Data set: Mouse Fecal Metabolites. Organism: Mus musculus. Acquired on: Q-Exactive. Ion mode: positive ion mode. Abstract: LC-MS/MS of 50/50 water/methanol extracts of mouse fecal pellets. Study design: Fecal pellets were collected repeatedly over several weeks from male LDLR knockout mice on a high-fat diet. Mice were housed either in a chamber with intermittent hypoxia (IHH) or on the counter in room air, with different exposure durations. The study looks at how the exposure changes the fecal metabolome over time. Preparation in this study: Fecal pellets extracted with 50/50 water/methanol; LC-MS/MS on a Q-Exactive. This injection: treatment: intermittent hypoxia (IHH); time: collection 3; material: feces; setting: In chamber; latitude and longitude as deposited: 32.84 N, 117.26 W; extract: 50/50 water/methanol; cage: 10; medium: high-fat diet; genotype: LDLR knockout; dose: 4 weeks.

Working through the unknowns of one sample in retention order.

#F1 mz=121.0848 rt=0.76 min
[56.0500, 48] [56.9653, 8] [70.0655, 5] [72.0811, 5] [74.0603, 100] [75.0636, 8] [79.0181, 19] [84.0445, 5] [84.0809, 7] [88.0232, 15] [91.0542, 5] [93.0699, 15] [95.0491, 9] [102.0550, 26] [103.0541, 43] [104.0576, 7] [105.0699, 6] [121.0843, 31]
Tentative composition C8H10N+. What was isolated is the M+1 isotope of that ion.

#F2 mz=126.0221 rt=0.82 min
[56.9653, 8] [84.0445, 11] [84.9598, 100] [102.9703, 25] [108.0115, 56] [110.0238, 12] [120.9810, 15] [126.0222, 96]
Ion formula C2H8NO3S+; adduct and structure open. Much of the strong signal is not assigned to this ion.

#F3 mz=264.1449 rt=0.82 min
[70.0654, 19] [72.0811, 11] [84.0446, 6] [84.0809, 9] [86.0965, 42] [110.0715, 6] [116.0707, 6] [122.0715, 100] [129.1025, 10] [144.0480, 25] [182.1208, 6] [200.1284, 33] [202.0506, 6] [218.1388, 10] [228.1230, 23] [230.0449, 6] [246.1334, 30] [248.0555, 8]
Tentative composition C11H22NO6+. (p = 0.89).
Annotated peaks: 70.0654: C4H8N+; 72.0811: C4H10N+; 84.0446: C4H6NO+; 84.0809: C5H10N+; 86.0965: C5H12N+; 116.0707: C5H10NO2+; 122.0715: C8H10O+•; 200.1284: C10H18NO3+ (loss of CH2O2 + H2O); 218.1388: C10H20NO4+ (loss of CH2O2); 228.1230: C11H18NO4+ (loss of 2 H2O); 246.1334: C11H20NO5+ (loss of H2O)

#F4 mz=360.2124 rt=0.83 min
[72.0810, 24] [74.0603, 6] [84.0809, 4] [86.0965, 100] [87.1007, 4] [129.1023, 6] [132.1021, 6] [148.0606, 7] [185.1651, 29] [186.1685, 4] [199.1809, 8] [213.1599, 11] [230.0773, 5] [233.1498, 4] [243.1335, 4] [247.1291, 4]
Tentatively Leu-Val-Glu, CC(C)CC(N)C(=O)NC(C(=O)NC(CCC(=O)O)C(=O)O)C(C)C or a related isomer (C16H29N3O6, [M+H]+). Likely class: Polypeptides. (p = 0.51).
Structure candidates for C16H29N3O6 [M+H]+, most likely first: Leu-Val-Glu, CC(C)CC(N)C(=O)NC(C(=O)NC(CCC(=O)O)C(=O)O)C(C)C 8%; Val-Leu-Glu, CC(C)CC(NC(=O)C(N)C(C)C)C(=O)NC(CCC(=O)O)C(=O)O 6%; none of these 86%
Annotated peaks: 72.0810: C4H10N+; 74.0603: C3H8NO+; 84.0809: C5H10N+; 86.0965: C5H12N+; 129.1023: C6H13N2O+; 132.1021: C6H14NO2+; 148.0606: C5H10NO4+; 185.1651: C10H21N2O+; 199.1809: C11H23N2O+; 213.1599: C11H21N2O2+; 230.0773: C8H12N3O5+; 233.1498: C10H21N2O4+; 243.1335: C11H19N2O4+; 247.1291: C10H19N2O5+

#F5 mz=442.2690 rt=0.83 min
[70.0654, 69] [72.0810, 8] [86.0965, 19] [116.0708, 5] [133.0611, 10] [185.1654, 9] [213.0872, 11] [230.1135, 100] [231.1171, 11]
Tentative composition C20H36N5O6+. This scan alone may not settle the call. (p = 0.69).
Annotated peaks: 70.0654: C4H8N+; 72.0810: C4H10N+; 86.0965: C5H12N+; 116.0708: C5H10NO2+; 133.0611: C4H9N2O3+; 185.1654: C10H21N2O+; 213.0872: C9H13N2O4+; 230.1135: C9H16N3O4+

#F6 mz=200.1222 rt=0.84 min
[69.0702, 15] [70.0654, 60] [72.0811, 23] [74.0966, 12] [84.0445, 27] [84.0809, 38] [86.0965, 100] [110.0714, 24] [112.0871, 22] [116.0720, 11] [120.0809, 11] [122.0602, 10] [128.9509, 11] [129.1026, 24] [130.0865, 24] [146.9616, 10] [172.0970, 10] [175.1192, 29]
By mass alone: 86.0965 C5H12N+, 84.0809 C5H10N+, 74.0966 C4H12N+, 72.0811 C4H10N+, 70.0654 C4H8N+, 69.0702 C5H9+. Commonly read as 86.0965 (leucine or isoleucine immonium), 84.0809 (lysine or pipecolate immonium), 70.0654 (proline immonium), though other structures fit. Formula: undetermined. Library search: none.

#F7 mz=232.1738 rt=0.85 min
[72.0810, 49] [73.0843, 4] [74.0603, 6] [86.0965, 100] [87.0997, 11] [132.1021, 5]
Tentatively ValylIsoleucine, CCC(C)C(NC(=O)C(N)C(C)C)C(=O)O or a related isomer (C11H22N2O3, [M+H]+). What was isolated is the M+1 isotope of that ion. (p = 0.51)

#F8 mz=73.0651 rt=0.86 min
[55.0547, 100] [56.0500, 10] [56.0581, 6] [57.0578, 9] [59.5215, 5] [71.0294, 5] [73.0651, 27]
Likely formula C4H8O ([M+H]+, ion C4H9O+). (p = 0.99).
Structure candidates for C4H8O [M+H]+, most likely first: 2-methylpropanal, CC(C)C=O 39%; Butanone, CCC(C)=O 11%; none of these 50%
Annotated peaks: 55.0547: C4H7+ (loss of H2O); 73.0651: C4H9O+ precursor

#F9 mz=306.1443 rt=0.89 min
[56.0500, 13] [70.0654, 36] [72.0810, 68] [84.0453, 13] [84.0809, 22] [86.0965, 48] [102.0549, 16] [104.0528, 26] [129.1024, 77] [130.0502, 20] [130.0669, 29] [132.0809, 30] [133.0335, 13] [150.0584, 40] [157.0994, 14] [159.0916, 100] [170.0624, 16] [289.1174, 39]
Tentatively tryptophylthreonine, CC(O)C(NC(=O)C(N)Cc1c[nH]c2ccccc12)C(=O)O or a related isomer (C15H19N3O4, [M+H]+). (p = 0.53).
Structure candidates for C15H19N3O4 [M+H]+, most likely first: tryptophylthreonine, CC(O)C(NC(=O)C(N)Cc1c[nH]c2ccccc12)C(=O)O 53%; Thr-Trp, CC(O)C(N)C(=O)NC(Cc1c[nH]c2ccccc12)C(=O)O 5%; none of these 42%
Annotated peaks: 56.0500: C3H6N+; 70.0654: C4H8N+; 72.0810: C4H10N+; 84.0453: C4H6NO+; 84.0809: C5H10N+; 86.0965: C5H12N+; 102.0549: C4H8NO2+; 129.1024: C6H13N2O+; 130.0502: C5H8NO3+; 132.0809: C9H10N+; 159.0916: C10H11N2+; 289.1174: C15H17N2O4+ (loss of NH3)

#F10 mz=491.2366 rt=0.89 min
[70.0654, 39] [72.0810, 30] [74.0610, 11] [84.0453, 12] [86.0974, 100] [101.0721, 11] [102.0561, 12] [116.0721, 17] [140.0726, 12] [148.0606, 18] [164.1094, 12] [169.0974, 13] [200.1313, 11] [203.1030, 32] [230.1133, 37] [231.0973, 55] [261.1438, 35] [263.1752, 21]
Tentative composition C20H35N4O10+. (p = 0.70).
Annotated peaks: 70.0654: C4H8N+; 72.0810: C4H10N+; 74.0610: C3H8NO+; 84.0453: C4H6NO+; 86.0974: C5H12N+; 101.0721: C4H9N2O+; 102.0561: C4H8NO2+; 148.0606: C5H10NO4+; 169.0974: C8H13N2O2+; 200.1313: C13H16N2+•; 203.1030: C8H15N2O4+; 230.1133: C9H16N3O4+; 231.0973: C9H15N2O5+; 261.1438: C11H21N2O5+; 263.1752: C15H23N2O2+

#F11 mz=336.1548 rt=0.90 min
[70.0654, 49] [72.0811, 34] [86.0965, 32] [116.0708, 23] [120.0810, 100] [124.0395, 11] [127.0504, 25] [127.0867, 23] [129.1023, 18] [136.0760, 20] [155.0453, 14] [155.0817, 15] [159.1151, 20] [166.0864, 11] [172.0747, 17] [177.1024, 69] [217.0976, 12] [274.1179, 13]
By mass alone: 120.0810 C8H10N+, 116.0708 C5H10NO2+, 86.0965 C5H12N+, 72.0811 C4H10N+, 70.0654 C4H8N+. Commonly read as 120.0810 (phenylalanine immonium), 86.0965 (leucine or isoleucine immonium), 70.0654 (proline immonium), though other structures fit. Formula candidates: C16H22N3O5+ 0.35. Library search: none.

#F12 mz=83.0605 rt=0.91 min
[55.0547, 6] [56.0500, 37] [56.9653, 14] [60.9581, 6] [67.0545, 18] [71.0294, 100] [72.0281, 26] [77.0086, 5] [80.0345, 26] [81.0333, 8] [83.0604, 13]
Tentative composition C4H7N2+. This spectrum alone may not be enough to confirm it. Much of the strong signal is not assigned to this ion.

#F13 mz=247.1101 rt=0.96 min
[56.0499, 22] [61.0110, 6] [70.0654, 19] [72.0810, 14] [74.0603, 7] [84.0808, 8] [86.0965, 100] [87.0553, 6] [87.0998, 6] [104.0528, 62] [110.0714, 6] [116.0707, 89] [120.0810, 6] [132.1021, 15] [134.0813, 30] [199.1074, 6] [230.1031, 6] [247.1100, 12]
[M+H]+ of C10H18N2O3S; probably Methionylproline, CSCCC(N)C(=O)N1CCCC1C(=O)O or a near isomer. (p = 0.71).
Structure candidates for C10H18N2O3S [M+H]+, most likely first: Methionylproline, CSCCC(N)C(=O)N1CCCC1C(=O)O 71%; none of these 29%
Annotated peaks: 56.0499: C3H6N+; 61.0110: C2H5S+; 70.0654: C4H8N+; 72.0810: C4H10N+; 74.0603: C3H8NO+; 84.0808: C5H10N+; 86.0965: C5H12N+; 87.0553: C3H7N2O+; 104.0528: C4H10NS+; 116.0707: C5H10NO2+; 120.0810: C8H10N+; 132.1021: C6H14NO2+; 134.0813: C5H12NO3+; 199.1074: C9H15N2O3+ (loss of CH4S); 247.1100: C10H19N2O3S+ precursor

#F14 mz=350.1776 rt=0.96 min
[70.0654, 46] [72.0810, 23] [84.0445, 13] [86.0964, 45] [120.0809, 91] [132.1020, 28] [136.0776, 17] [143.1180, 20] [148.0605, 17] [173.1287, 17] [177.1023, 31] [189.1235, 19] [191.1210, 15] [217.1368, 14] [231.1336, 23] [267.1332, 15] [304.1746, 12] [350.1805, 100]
By mass alone: 120.0809 C8H10N+, 86.0964 C5H12N+, 84.0445 C4H6NO+, 72.0810 C4H10N+, 70.0654 C4H8N+. Commonly read as 120.0809 (phenylalanine immonium), 86.0964 (leucine or isoleucine immonium), 70.0654 (proline immonium), though other structures fit. Formula: undetermined. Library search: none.

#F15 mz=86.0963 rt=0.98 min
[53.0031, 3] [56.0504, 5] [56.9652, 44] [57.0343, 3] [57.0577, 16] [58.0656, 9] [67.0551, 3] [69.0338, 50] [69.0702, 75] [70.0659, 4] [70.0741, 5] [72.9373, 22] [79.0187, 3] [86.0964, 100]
Ion formula C5H12N+; adduct and structure open. Possibly formed in the source.
